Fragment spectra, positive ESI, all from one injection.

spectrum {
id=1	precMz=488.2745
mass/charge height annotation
447.2254 0.12
446.2367 0.43
445.2292 1.00 C20H39NaO7P+ (loss of C2H5N)
428.2313 0.15
427.2188 0.40 C20H37NaO6P+ (loss of C2H7NO)
383.1540 0.12
348.2468 0.12
326.2768 0.19
325.3216 0.16
325.2715 0.76
305.1113 0.12
263.2536 0.12
221.8369 0.12
195.0023 0.52 C3H9NaO6P+
184.8860 0.13
176.9986 0.13
164.0087 0.22 C2H8NNaO4P+
120.9663 0.20
}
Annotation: Likely the lipid LPE 17:1 (C22H44NO7P, [M+Na]+). (p = 0.75). RT = 6.6 min

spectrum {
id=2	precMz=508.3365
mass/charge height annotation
508.3343 0.09 C25H51NO7P+ (precursor)
490.3224 0.09
449.1999 0.16
422.0853 0.10
421.5097 0.09
374.0527 0.11
325.2679 0.16
264.9432 0.09
258.1068 0.09
185.0770 0.15
184.0727 1.00 C5H15NO4P+
151.0082 0.10
135.1192 0.10
124.9987 0.18 C2H6O4P+
113.1010 0.11
105.1060 0.09
89.0172 0.10
87.0940 0.09
}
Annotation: Tentatively the lipid LPC 17:1 (C25H50NO7P, [M+H]+). (p = 0.65). RT = 6.6 min

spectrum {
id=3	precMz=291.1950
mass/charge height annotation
250.1886 0.18
249.2201 0.08
249.1849 1.00 C16H25O2+ (loss of C2H2O)
234.1581 0.20
233.1542 0.50 C15H21O2+ (loss of C3H6O)
219.1394 0.29
217.1556 0.13
203.1053 0.14 C13H15O2+ (loss of C5H12O)
177.0881 0.07
175.1150 0.12
175.0766 0.12
172.9498 0.07
163.0773 0.07
161.0985 0.13
145.0649 0.07 C10H9O+ (loss of C8H18O2)
136.9333 0.15
133.0667 0.12
81.0329 0.08 C5H5O+
}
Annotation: Best ion formula, uncertain: C18H27O3+. (p = 0.84). RT = 6.7 min

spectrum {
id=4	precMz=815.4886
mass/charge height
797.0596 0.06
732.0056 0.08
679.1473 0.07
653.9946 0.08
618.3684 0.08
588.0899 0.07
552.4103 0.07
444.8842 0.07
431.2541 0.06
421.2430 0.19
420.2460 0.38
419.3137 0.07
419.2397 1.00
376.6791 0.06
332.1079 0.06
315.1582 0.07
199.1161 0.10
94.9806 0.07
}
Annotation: Best ion formula, uncertain: C44H72NaO12+. (p = 0.54). RT = 5.9 min

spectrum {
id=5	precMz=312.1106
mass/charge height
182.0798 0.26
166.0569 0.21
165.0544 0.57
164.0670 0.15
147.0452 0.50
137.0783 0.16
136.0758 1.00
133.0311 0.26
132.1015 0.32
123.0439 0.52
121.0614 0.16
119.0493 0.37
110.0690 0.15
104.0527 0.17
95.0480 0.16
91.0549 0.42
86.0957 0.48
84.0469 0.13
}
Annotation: Low-mass fragments fit 91.0549 C7H7+, 86.0957 C5H12N+. No confident formula. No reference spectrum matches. RT = 0.5 min

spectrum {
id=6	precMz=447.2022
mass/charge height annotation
403.6552 0.08
356.1994 0.08
318.9052 0.09
291.9604 0.07
291.1096 0.08
267.0895 0.08
251.0484 0.09
250.0823 0.07
206.9564 0.08
201.0930 0.07
169.0235 0.07
151.0839 0.08
133.0646 1.00 C9H9O+
133.0085 0.09
130.9998 0.12
126.1302 0.08
106.0722 0.07
95.0872 0.08
}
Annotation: Best ion formula, uncertain: C24H31O8+. A better scan would help confirm this. (p = 0.80). RT = 5.7 min

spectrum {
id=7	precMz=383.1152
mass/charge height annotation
257.1042 0.10
254.1061 0.06
252.9794 0.05 C4H6NaO11+ (loss of C8H18O)
235.1143 0.08
214.0084 0.06
211.0167 0.06
209.0851 0.06
207.0419 0.05
204.0576 0.10
203.0522 1.00 C6H12NaO6+ (loss of C6H12O6)
202.0660 0.12
194.0221 0.05
180.1003 0.05
140.0676 0.15
118.0855 0.07
113.0733 0.06
110.0677 0.09
86.0857 0.05
}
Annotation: Best ion formula, uncertain: C12H24NaO12+. A better scan would help confirm this. (p = 0.90). RT = 0.3 min

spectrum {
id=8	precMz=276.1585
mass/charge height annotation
276.1576 0.56 C16H22NO3+ (precursor)
261.1330 0.34
260.1287 1.00 C15H18NO3+ (loss of CH4)
255.7143 0.10
246.1102 0.20 C14H16NO3+ (loss of C2H6)
220.0960 0.13 C12H14NO3+ (loss of C4H8)
204.1249 0.11
204.0934 0.09
203.1276 0.29
202.1227 0.17 C13H16NO+ (loss of C3H6O2)
188.0675 0.11
187.0982 0.11
186.0903 0.18 C12H12NO+ (loss of C4H10O2)
170.9284 0.09
160.1090 0.11
160.0760 0.19 C10H10NO+ (loss of C6H12O2)
146.0619 0.17
104.1300 0.09
}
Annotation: Ion C16H22NO3+, likely [M+H]+ of C16H21NO3; structure open. (p = 0.81). RT = 6.7 min

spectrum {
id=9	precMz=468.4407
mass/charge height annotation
468.4417 0.94 C29H58NO3+ (precursor)
412.3770 0.10 C25H50NO3+ (loss of C4H8)
394.3698 0.13 C25H48NO2+ (loss of C4H10O)
369.3587 0.37
368.3515 1.00 C23H46NO2+ (loss of C6H12O)
350.0495 0.10
328.3191 0.19 C20H42NO2+ (loss of C9H16O)
312.2973 0.13
311.2957 0.48 C20H39O2+ (loss of C9H19NO)
301.1380 0.12
227.9420 0.11
190.1204 0.10
146.0394 0.10
139.1347 0.11
112.0527 0.09
109.0990 0.10
102.0914 0.21 C5H12NO+
102.0411 0.13
}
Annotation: Best ion formula, uncertain: C29H58NO3+. (p = 0.83). RT = 8.4 min

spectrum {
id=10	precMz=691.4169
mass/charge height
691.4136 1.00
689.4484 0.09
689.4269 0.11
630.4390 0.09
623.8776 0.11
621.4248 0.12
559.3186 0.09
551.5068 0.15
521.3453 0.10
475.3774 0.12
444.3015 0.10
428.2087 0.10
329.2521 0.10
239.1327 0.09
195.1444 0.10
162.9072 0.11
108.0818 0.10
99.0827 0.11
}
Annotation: Best ion formula, uncertain: C40H60NaO8+. Another ion of the same compound would help confirm this. RT = 9.3 min

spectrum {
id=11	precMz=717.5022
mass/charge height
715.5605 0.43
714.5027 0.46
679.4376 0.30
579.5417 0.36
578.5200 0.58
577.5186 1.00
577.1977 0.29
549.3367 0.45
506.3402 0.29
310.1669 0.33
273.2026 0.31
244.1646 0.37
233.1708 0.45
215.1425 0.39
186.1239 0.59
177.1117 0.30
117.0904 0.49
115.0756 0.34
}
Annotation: Best ion formula, uncertain: C39H74O9P+. A better scan would help confirm this. Some main peaks are unassigned, so the spectrum may be mixed. RT = 9.5 min

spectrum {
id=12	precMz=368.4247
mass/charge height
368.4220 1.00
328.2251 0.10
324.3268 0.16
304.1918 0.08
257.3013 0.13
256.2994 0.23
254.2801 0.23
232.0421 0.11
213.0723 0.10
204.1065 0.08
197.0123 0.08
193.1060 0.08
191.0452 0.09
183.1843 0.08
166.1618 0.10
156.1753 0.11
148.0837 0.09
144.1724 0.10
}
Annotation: Ion C25H54N+, likely [M]+ of C25H54N; structure open. RT = 8.3 min

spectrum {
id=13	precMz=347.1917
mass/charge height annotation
217.0753 0.13
216.0973 0.09 C8H14N3O4+ (loss of C6H13NO2)
166.0850 0.11 C9H12NO2+ (loss of C5H15N3O4)
166.0657 0.08 C12H8N+ (loss of C2H19N3O6)
153.0578 0.17
153.0495 0.11 C3H9N2O5+ (loss of C11H18N2O)
152.0562 1.00 C4H10NO5+ (loss of C10H17N3O)
136.0625 0.19
135.0287 0.13
130.0472 0.12
129.1017 0.10 C6H13N2O+
121.0828 0.09
120.0807 0.84 C8H10N+
119.0544 0.07
110.0733 0.09
110.0353 0.11 C4H4N3O+
98.0091 0.07
86.0968 0.14 C5H12N+
}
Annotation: Best ion formula, uncertain: C14H27N4O6+. This spectrum alone may not be enough to confirm it. (p = 0.60). RT = 0.6 min

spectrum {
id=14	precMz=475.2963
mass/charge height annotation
419.2353 0.12 C24H36O4P+ (loss of C4H8)
364.1711 0.29
363.1711 0.47 C20H28O4P+ (loss of C8H16)
346.9124 0.08
343.3081 0.09
308.1152 0.27
307.1067 1.00 C16H20O4P+ (loss of C12H24)
262.8795 0.08
252.0505 0.12
251.0455 0.89 C12H12O4P+
207.2481 0.08
201.1240 0.07
190.1203 0.08
185.0783 0.09
167.0675 0.08
139.0737 0.12
122.0930 0.09
98.0545 0.09
}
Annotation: [M+H]+ of C28H43O4P; best candidate, uncertain: bis(2,4-ditert-butylphenyl) hydrogen phosphate, CC(C)(C)c1ccc(OP(=O)(O)Oc2ccc(C(C)(C)C)cc2C(C)(C)C)c(C(C)(C)C)c1. Likely class: Organic phosphoric acids and derivatives. (p = 0.63). RT = 8.3 min.
Possible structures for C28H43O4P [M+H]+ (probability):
- bis(2,4-ditert-butylphenyl) hydrogen phosphate, CC(C)(C)c1ccc(OP(=O)(O)Oc2ccc(C(C)(C)C)cc2C(C)(C)C)c(C(C)(C)C)c1, p=63%
- not listed, p=37%

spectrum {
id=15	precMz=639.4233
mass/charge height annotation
639.4213 0.34
583.3669 0.10
527.2972 0.05 C31H43O7+ (loss of C8H16)
323.1737 0.05
305.1737 0.06 C18H25O4+
293.1708 0.07
277.2194 0.06
265.1082 0.06 C14H17O5+
259.1646 0.08
249.1087 0.05
221.1799 0.06
220.1783 0.14
219.2214 0.05
219.1740 1.00 C15H23O+
218.1218 0.05
204.1433 0.07
195.1167 0.06 C15H15+
150.0666 0.08
}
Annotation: Best ion formula, uncertain: C39H59O7+. Another ion of the same compound would help confirm this. (p = 0.57). RT = 8.5 min

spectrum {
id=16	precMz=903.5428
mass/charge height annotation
454.2836 0.06
453.2784 0.27
452.2745 1.00
435.2713 0.06
434.2634 0.18 C21H41NO6P+
391.2176 0.05
312.2636 0.06
311.2571 0.29 C19H35O3+
}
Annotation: Best ion formula, uncertain: C42H85N2O14P2+. Likely class: Glycerophospholipids. (p = 0.82). RT = 6.3 min

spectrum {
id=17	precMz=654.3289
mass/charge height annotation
638.3101 0.46
637.3019 0.95 C23H46N6NaO13+ (loss of NH3)
620.3522 0.18
584.3596 0.18
582.2346 0.38 C18H37N7NaO13+ (loss of C5H12)
581.2426 1.00
526.1732 0.24 C14H29N7NaO13+ (loss of C9H20)
525.1773 0.26 C15H30N6NaO13+ (loss of C8H19N)
435.2553 0.18
434.1776 0.21
427.2343 0.18
426.3473 0.22
393.0851 0.18
371.1569 0.18
323.1891 0.30 C12H27N4O6+
287.6927 0.18
267.1218 0.27
83.0494 0.22 C5H7O+
}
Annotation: Best ion formula, uncertain: C23H49N7NaO13+. Another ion of the same compound would help confirm this. (p = 0.57). RT = 8.7 min

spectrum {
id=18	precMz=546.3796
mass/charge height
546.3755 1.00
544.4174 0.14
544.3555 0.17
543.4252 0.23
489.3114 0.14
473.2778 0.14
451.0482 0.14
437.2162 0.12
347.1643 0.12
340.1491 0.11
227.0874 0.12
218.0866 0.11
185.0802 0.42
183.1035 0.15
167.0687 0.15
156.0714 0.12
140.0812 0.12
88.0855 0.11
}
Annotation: Low-mass fragments fit 88.0855 C3H10N3+. No confident formula. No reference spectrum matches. RT = 9.5 min

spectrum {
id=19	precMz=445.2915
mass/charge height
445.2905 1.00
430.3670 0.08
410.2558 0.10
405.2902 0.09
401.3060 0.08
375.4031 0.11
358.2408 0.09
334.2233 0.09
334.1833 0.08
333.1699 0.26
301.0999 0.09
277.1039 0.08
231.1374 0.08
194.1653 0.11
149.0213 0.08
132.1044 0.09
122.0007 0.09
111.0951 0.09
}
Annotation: Best ion formula, uncertain: C25H42NaO5+. Another ion of the same compound would help confirm this. RT = 9.0 min

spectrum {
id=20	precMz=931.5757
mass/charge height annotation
840.9183 0.11
751.5508 0.15
515.2135 0.12
488.2759 0.13
467.2916 0.17
467.2084 0.11
466.2908 1.00
462.0536 0.12
449.2137 0.12
448.2777 0.26
325.2701 0.37 C20H37O3+
323.1595 0.12
313.2802 0.12
252.1615 0.12
216.0657 0.14 C12H10NO3+
199.0601 0.11 C9H11O5+
151.0048 0.22
86.0969 0.15 C5H12N+
}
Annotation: Best ion formula, uncertain: C44H89N2O14P2+. A better scan would help confirm this. (p = 0.79). RT = 6.6 min

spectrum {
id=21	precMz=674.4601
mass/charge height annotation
640.4144 0.14 C38H58NO7+ (loss of CH6O)
583.3680 0.15
545.3123 0.14 C31H45O8+ (loss of C8H19N)
528.3118 0.13
527.2952 0.13
490.2498 0.14
489.2430 0.29 C27H37O8+ (loss of C12H27N)
471.2332 0.24
433.1873 0.38 C23H29O8+
415.1749 0.21
379.2473 0.18 C22H35O5+
324.1834 0.25
323.1842 1.00 C18H27O5+
322.9810 0.12
268.1229 0.18
267.1239 0.63
163.1129 0.18
149.0603 0.12 C9H9O2+
}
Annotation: Best ion formula, uncertain: C39H64NO8+. (p = 0.78). RT = 8.5 min

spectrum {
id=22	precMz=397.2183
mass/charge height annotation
307.2082 0.07
256.0588 0.09
251.1453 0.07 C7H19N6O4+ (loss of C10H10O)
249.1397 0.07
249.1146 0.08 C15H13N4+ (loss of C2H16N2O5)
232.1204 0.07
224.1564 0.12
223.1550 0.65
216.0858 0.07
201.1322 0.07
178.1339 0.45 C10H16N3+
159.1468 0.07
156.0773 0.09
137.0419 0.08
136.0610 0.24
132.0997 0.09
120.0821 0.12
110.0712 1.00 C5H8N3+
}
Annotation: Tentatively CC(C)CC(NC(=O)C(N)Cc1cnc[nH]1)C(=O)NC(CCC(N)=O)C(=O)O or a related isomer (C17H28N6O5, [M+H]+). Likely class: Polypeptides. A better scan would help confirm this. (p = 0.51). RT = 0.5 min.
Possible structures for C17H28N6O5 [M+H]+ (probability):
- CC(C)CC(NC(=O)C(N)Cc1cnc[nH]1)C(=O)NC(CCC(N)=O)C(=O)O, p=8%
- CCC(C)C(NC(=O)C(N)Cc1cnc[nH]1)C(=O)NC(CCC(N)=O)C(=O)O, p=3%
- not listed, p=89%

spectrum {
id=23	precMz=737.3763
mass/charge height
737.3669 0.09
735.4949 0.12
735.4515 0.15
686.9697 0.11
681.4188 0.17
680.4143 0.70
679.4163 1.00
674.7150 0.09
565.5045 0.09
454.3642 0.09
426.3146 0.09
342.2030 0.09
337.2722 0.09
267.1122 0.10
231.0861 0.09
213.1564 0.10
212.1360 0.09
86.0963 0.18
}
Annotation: Low-mass fragments fit 86.0963 C5H12N+. No confident formula. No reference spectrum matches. RT = 8.5 min

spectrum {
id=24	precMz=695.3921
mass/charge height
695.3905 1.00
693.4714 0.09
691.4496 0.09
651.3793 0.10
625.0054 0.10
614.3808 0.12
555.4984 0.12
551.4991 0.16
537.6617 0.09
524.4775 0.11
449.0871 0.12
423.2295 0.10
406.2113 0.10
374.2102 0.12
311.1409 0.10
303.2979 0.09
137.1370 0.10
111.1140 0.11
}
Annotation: Best ion formula, uncertain: C39H60KO8+. Another ion of the same compound would help confirm this. RT = 8.5 min

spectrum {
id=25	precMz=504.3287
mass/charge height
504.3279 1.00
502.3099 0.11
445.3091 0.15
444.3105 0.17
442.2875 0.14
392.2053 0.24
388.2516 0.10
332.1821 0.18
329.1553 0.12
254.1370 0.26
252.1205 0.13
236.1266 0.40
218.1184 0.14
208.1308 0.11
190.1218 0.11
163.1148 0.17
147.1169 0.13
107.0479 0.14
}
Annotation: Low-mass fragments fit 147.1169 C11H15+. No confident formula. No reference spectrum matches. RT = 8.8 min

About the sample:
Organism listed for the study: Homo sapiens
Instrument: maXis
Preparation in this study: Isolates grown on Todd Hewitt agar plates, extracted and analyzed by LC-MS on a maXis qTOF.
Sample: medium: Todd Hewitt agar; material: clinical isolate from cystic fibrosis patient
Data set: CF Strains Todd Hewitt Agar
MassIVE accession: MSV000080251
